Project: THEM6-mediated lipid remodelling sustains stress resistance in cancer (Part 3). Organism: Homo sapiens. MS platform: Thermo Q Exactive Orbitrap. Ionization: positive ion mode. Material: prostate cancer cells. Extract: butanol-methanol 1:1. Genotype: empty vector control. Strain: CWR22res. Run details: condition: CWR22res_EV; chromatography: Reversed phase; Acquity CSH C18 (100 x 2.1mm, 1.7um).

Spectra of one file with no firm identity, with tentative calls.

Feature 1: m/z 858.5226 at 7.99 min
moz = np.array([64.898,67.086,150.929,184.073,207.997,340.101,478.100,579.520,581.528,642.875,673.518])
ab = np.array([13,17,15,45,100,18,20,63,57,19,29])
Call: Probably PS 40:6, C46H78NO10P, as [M+Na]+. This ion alone may not settle the call.
Peaks: m/z 207.997 C3H8NNaO6P+ | m/z 478.100 C20H24NaO10P+• | m/z 581.528 C40H69O2+

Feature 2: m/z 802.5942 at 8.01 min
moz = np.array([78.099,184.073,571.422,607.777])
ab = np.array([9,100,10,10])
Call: Probably PC 36:2;O, C44H84NO9P, as [M+H]+.
Peaks: m/z 184.073 C5H15NO4P+

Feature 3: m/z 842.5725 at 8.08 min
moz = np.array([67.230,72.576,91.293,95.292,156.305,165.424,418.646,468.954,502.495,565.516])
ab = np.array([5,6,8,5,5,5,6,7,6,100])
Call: Likely formula C42H81O13P ([M+NH4]+, ion C42H85NO13P+).
Peaks: m/z 502.495 C34H64NO+ | m/z 565.516 C36H69O4+

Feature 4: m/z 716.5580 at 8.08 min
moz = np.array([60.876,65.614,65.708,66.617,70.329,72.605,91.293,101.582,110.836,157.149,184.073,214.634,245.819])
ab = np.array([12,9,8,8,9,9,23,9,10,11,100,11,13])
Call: Probably PC O-32:2, C40H78NO7P, as [M+H]+.
Peaks: m/z 184.073 C5H15NO4P+

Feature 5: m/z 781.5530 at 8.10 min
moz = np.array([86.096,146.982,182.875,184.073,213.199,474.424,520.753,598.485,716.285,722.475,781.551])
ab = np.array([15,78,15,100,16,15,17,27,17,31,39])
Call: Losses from the precursor: C3H9N to 722.475.

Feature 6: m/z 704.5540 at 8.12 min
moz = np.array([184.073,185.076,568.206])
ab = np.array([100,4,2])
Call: Probably PC O-31:1, C39H78NO7P, as [M+H]+.
Peaks: m/z 184.073 C5H15NO4P+

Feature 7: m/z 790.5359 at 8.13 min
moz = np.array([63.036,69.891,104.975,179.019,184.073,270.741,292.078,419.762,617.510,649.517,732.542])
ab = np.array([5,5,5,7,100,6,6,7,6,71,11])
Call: Tentative composition C45H77NO8P+.
Peaks: m/z 184.073 C5H15NO4P+ | m/z 617.510 C39H69O5+ | m/z 649.517 C43H69O4+

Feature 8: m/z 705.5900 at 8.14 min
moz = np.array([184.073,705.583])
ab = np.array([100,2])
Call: Likely formula C39H81N2O6P ([M+H]+, ion C39H82N2O6P+). This scan alone may not settle the call.
Peaks: m/z 184.073 C5H15NO4P+ | m/z 705.583 C39H82N2O6P+ precursor

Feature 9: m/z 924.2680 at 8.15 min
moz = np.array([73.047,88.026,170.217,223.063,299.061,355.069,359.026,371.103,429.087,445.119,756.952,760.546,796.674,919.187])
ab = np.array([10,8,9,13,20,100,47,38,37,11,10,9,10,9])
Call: Likely siloxane background ion.

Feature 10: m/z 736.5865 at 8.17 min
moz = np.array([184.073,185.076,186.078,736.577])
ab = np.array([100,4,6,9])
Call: Tentatively the lipid PC O-32:0;O (C40H82NO8P, [M+H]+).
Peaks: m/z 184.073 C5H15NO4P+ | m/z 736.577 C40H83NO8P+ precursor

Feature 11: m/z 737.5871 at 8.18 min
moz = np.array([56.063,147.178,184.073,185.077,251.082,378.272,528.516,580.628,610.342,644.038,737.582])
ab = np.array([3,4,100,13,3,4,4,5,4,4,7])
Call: Tentatively the lipid PC O-32:0;O (C40H82NO8P, [M+H]+). The selected precursor is its M+1 isotope peak.

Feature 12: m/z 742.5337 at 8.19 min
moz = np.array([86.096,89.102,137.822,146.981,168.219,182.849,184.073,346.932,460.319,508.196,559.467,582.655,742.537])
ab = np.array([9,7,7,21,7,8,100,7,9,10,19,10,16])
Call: Tentative composition C39H78NNaO8P+. This ion alone may not settle the call.
Peaks: m/z 86.096 C5H12N+ | m/z 146.981 C2H5NaO4P+ | m/z 460.319 C24H47NO5P+ | m/z 559.467 C34H64NaO4+ | m/z 742.537 C39H78NNaO8P+ precursor

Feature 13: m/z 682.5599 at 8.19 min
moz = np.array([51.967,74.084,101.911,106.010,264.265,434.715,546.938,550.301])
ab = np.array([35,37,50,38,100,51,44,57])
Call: Tentative composition C40H76NO7+. Much of the strong signal is not assigned to this ion.

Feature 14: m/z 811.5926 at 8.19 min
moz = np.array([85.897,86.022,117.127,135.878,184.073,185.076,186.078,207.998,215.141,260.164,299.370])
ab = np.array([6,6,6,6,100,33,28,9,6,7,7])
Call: Tentative composition C45H84N2O8P+. This ion alone may not settle the call.
Peaks: m/z 117.127 C7H17O+ | m/z 184.073 C5H15NO4P+ | m/z 260.164 C16H22NO2+

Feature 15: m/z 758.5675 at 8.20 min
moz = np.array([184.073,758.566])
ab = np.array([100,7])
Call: Tentative composition C42H81NO8P+.
Peaks: m/z 184.073 C5H15NO4P+ | m/z 758.566 C42H81NO8P+ precursor
